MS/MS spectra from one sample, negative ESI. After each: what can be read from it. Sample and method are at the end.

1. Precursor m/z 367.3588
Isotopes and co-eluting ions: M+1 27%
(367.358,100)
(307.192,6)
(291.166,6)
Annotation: Best ion formula, uncertain: C24H47O2-. This scan alone may not settle the call. Observed at 10.1 min.

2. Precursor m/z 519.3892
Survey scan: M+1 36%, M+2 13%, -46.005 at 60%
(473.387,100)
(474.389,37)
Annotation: Best ion formula, uncertain: C28H55O8-. Confidence 0.72. Observed at 10.2 min.
Peak assignments: 473.387 C27H53O6- (CH2O2 lost)

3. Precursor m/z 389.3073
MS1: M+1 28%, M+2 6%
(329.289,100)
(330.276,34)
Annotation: Composition C25H41O3-; not identified further. This scan alone may not settle the call. Much of the strong signal is not assigned to this ion. Observed at 10.2 min.

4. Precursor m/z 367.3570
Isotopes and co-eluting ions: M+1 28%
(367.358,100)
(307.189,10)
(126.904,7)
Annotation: Composition C24H47O2-; not identified further. This scan alone may not settle the call. Observed at 10.2 min.

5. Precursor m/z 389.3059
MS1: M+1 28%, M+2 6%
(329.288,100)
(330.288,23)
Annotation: Composition C25H41O3-; not identified further. This scan alone may not settle the call. Much of the strong signal is not assigned to this ion. Observed at 10.2 min.

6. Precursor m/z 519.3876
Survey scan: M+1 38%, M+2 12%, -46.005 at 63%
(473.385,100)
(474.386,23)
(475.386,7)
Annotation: Best ion formula, uncertain: C28H55O8-. Confidence 0.72. Observed at 10.2 min.
Peak assignments: 473.385 C27H53O6- (CH2O2 lost)

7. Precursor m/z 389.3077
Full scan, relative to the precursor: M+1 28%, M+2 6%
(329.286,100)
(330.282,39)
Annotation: Composition C25H41O3-; not identified further. This scan alone may not settle the call. Confidence 0.96. Observed at 10.3 min.
Peak assignments: 329.286 C23H37O- (C2H4O2 lost)
Chance of each structure for C23H38O [M+CH3COO]-: 16% 3-heptadec-7-enylphenol, CCCCCCCCCC=CCCCCCCc1cccc(O)c1 | 84% something else

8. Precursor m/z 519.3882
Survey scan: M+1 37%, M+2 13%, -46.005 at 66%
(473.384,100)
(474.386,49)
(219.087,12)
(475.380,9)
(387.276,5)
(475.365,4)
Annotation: Best ion formula, uncertain: C28H55O8-. Confidence 0.72. Observed at 10.3 min.
Peak assignments: 475.365 C26H51O7- (C2H4O lost) | 473.384 C27H53O6- (CH2O2 lost) | 387.276 C21H39O6- | 219.087 C9H15O6-

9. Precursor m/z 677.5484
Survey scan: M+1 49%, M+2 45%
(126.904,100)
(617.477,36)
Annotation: Reads as inorganic or metal-containing ion. This scan alone may not settle the call. Confidence 0.78. Observed at 10.3 min.

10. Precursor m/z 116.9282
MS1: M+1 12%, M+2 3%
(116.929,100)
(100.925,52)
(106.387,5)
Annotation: Reads as inorganic or metal-containing ion. This scan alone may not settle the call. Confidence 0.77. Observed at 10.3 min.

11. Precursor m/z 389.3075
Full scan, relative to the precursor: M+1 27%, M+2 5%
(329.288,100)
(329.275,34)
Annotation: Composition C25H41O3-; not identified further. This scan alone may not settle the call. Much of the strong signal is not assigned to this ion. Observed at 10.3 min.

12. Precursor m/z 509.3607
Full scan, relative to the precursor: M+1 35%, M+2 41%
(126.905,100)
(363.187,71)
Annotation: Best ion formula, uncertain: C27H54ClO6-. Another ion of the same compound would help confirm this. Much of the strong signal is not assigned to this ion. Observed at 10.4 min.

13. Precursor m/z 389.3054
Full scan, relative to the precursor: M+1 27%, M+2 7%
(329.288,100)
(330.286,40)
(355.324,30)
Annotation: Composition C25H41O3-; not identified further. This scan alone may not settle the call. Much of the strong signal is not assigned to this ion. Observed at 10.4 min.

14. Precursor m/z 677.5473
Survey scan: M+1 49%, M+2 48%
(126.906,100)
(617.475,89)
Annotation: Reads as inorganic or metal-containing ion. This scan alone may not settle the call. Confidence 0.78. Observed at 10.4 min.

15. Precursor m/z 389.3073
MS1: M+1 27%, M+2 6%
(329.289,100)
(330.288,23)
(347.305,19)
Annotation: Composition C25H41O3-; not identified further. This scan alone may not settle the call. Much of the strong signal is not assigned to this ion. Observed at 10.4 min.

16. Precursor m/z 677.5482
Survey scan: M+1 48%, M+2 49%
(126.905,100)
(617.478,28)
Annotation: Reads as inorganic or metal-containing ion. This scan alone may not settle the call. Confidence 0.78. Observed at 10.5 min.

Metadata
Mass spectrometer: Bruker timsTOF
Run type: blank
Title: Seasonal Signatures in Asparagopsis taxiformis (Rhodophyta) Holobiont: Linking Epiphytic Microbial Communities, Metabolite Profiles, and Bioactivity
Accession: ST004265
